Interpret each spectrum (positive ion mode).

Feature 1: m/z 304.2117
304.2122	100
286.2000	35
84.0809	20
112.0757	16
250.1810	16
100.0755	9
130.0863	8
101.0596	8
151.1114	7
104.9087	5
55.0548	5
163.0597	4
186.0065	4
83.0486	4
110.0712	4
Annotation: Ion C15H30NO5+, likely [M+H]+ of C15H29NO5; structure open. (p = 0.96). Eluted at 162 s.
Peaks: m/z 304.2122 C15H30NO5+ (precursor); m/z 250.1810 C15H24NO2+ loss of 3 H2O; m/z 163.0597 C6H11O5+; m/z 151.1114 C10H15O+; m/z 130.0863 C6H12NO2+; m/z 112.0757 C6H10NO+; m/z 101.0596 C5H9O2+; m/z 100.0755 C5H10NO+; m/z 84.0809 C5H10N+; m/z 83.0486 C5H7O+; m/z 55.0548 C4H7+

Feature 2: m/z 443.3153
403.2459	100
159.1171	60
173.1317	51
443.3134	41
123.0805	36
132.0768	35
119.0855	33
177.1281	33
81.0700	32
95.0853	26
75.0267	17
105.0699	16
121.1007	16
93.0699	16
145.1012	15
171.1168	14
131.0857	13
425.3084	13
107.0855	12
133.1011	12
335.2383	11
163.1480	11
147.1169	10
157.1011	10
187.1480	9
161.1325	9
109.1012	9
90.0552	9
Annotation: Ion formula probably C28H43O4+. (p = 0.88). Eluted at 250 s.
Peaks: m/z 443.3134 C28H43O4+ (precursor); m/z 187.1480 C14H19+; m/z 177.1281 C12H17O+; m/z 173.1317 C13H17+; m/z 171.1168 C13H15+; m/z 163.1480 C12H19+; m/z 161.1325 C12H17+; m/z 159.1171 C12H15+; m/z 157.1011 C12H13+; m/z 147.1169 C11H15+; m/z 145.1012 C11H13+; m/z 133.1011 C10H13+; m/z 131.0857 C10H11+; m/z 123.0805 C8H11O+; m/z 121.1007 C9H13+; m/z 119.0855 C9H11+; m/z 109.1012 C8H13+; m/z 107.0855 C8H11+; m/z 105.0699 C8H9+; m/z 95.0853 C7H11+; m/z 93.0699 C7H9+; m/z 81.0700 C6H9+
Structure candidates for C28H44O5 [M+H-H2O]+, most likely first: 7% CC(CCC(=O)OCC=CCO)C1CCC2C3CC(=O)C4CC(O)CCC4(C)C3CCC12C; 3% CC(CCC(=O)OCC=CCO)C1CCC2C3C(=O)CC4CC(O)CCC4(C)C3CCC12C; 90% other

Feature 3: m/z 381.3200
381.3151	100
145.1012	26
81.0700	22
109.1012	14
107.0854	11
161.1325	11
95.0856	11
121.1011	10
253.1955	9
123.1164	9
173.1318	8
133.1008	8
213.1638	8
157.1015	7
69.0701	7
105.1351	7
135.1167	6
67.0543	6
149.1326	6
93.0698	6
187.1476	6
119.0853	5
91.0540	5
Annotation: Fragments with one fitting formula: 161.1325 C12H17+, 157.1015 C12H13+, 149.1326 C11H17+, 145.1012 C11H13+, 135.1167 C10H15+, 133.1008 C10H13+, 123.1164 C9H15+, 121.1011 C9H13+, 119.0853 C9H11+, 109.1012 C8H13+, 107.0854 C8H11+, 95.0856 C7H11+, 93.0698 C7H9+, 91.0540 C7H7+, 81.0700 C6H9+, 69.0701 C5H9+, 67.0543 C5H7+. Eluted at 303 s.

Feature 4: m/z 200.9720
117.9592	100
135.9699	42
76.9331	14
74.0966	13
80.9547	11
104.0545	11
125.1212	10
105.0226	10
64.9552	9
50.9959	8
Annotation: Likely inorganic or metal-containing ion. (p = 0.80). Eluted at 535 s.

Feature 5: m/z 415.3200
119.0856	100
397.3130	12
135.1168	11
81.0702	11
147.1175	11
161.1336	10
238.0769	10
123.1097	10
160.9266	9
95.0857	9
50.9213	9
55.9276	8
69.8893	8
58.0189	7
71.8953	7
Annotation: Ion formula C27H43O3+; adduct and structure open. This scan alone may not settle the call. (p = 0.98). Eluted at 342 s.
Peaks: m/z 147.1175 C11H15+; m/z 135.1168 C10H15+; m/z 119.0856 C9H11+; m/z 95.0857 C7H11+; m/z 81.0702 C6H9+
Structure candidates for C27H42O3 [M+H]+, most likely first: 7% CC1COC23OC4CC5C6CCC7CC(O)CCC7(C)C6CCC5(C)C4C2(C)C3C1; 6% CC1C=CC2(OC1)OC1CC3C4CCC5CC(O)CCC5(C)C4CCC3(C)C1C2C (in silico); 87% other

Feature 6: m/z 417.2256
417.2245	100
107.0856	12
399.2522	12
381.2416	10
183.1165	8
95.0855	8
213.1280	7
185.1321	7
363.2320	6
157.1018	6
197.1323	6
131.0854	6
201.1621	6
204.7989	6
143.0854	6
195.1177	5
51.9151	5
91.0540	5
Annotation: Ion formula probably C22H34NaO6+. This scan alone may not settle the call. (p = 0.64). Eluted at 251 s.
Peaks: m/z 417.2245 C22H34NaO6+ (precursor); m/z 213.1280 C15H17O+; m/z 197.1323 C15H17+; m/z 195.1177 C15H15+; m/z 185.1321 C14H17+; m/z 183.1165 C14H15+; m/z 157.1018 C12H13+; m/z 143.0854 C11H11+; m/z 131.0854 C10H11+; m/z 107.0856 C8H11+; m/z 95.0855 C7H11+; m/z 91.0540 C7H7+

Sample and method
Organism or sample type: Rattus
Mass spectrometer: Q Exactive
Preparation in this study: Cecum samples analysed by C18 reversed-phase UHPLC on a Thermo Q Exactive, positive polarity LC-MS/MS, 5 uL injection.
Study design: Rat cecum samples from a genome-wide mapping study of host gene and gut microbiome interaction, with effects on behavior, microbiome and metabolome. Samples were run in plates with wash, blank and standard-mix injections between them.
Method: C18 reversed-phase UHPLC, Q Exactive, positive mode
Material: cecum
Dataset: SEED - Rat Cecum
